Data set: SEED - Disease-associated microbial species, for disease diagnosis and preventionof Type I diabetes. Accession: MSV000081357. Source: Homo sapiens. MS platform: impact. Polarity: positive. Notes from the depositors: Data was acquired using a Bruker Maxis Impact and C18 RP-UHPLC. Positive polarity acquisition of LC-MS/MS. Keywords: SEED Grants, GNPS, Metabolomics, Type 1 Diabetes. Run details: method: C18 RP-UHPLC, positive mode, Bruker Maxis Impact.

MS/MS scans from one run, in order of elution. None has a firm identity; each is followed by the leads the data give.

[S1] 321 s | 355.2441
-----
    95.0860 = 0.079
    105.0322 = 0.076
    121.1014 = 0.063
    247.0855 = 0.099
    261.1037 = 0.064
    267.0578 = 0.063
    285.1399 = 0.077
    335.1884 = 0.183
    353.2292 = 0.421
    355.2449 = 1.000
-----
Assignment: Tentative composition C20H35O5+. This scan alone may not settle the call.

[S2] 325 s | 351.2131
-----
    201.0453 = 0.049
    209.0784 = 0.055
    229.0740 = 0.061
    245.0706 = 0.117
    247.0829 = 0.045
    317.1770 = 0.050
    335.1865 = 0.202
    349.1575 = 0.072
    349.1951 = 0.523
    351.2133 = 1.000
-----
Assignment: Tentative composition C20H31O5+. This scan alone may not settle the call.

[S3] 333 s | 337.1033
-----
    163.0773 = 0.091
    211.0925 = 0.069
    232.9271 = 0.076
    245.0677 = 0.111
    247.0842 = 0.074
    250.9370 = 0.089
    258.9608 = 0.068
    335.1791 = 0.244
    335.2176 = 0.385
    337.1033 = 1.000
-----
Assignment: Tentative composition C18H18NaO5+. Another ion of the same compound would help confirm this.

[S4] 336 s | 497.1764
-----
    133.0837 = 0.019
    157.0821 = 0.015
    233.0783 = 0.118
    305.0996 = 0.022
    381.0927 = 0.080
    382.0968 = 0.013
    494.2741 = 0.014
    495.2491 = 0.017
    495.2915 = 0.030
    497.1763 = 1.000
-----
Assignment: Ion C25H30NaO9+, likely [M+Na]+ of C25H30O9; structure open. Class: Benzene and substituted derivatives. This scan alone may not settle the call. (p = 0.86)

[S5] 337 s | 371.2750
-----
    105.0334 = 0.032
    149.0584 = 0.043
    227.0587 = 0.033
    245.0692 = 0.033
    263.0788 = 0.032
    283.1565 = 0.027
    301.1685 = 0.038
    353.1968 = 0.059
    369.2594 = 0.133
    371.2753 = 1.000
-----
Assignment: No annotation.

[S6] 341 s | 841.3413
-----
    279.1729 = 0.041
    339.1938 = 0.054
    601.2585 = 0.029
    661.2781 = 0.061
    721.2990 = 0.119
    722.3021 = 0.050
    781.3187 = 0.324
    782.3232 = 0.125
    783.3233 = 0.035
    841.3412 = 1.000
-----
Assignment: Mass differences fit C2H4O2 to 781.3187, C6H12O6 to 661.2781.

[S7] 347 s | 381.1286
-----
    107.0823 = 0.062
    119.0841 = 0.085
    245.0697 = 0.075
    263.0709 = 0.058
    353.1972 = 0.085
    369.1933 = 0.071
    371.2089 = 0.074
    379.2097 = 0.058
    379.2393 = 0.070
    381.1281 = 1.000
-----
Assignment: Tentative composition C17H21N2O8+. The call may need more than this one scan. (p = 0.55)

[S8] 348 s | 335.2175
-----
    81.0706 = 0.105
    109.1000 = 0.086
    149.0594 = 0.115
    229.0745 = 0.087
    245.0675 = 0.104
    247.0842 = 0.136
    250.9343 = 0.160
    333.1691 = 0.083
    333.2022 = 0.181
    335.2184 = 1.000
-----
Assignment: Tentative composition C18H32NaO4+. Another ion of the same compound would help confirm this.
